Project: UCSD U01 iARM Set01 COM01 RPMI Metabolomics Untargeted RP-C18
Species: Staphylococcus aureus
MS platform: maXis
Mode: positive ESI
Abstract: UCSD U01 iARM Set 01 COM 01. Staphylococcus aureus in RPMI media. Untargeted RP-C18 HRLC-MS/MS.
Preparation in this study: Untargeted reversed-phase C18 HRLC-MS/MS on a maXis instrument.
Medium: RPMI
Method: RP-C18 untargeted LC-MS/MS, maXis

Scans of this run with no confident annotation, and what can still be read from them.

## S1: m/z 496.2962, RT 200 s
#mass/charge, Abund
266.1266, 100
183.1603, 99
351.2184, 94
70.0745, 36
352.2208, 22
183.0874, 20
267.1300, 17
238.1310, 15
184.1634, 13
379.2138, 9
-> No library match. Formula: undetermined.

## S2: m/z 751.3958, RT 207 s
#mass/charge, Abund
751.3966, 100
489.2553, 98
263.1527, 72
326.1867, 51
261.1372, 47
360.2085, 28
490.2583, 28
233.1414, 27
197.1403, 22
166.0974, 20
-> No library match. Formula: undetermined.

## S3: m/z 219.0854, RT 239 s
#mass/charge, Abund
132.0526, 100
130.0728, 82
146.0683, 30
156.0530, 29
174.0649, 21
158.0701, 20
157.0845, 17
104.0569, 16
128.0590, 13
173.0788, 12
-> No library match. Formula candidates: C8H12N4NaO2+ (score 0.11, explains 85%). Neutral losses: CH3NO to 174.0649, CH2O2 to 173.0788.

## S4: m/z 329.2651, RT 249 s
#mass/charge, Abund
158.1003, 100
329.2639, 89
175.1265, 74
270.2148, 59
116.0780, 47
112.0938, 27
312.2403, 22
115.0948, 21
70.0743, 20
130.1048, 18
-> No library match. Formula: undetermined. Neutral losses: NH3 to 312.2403.
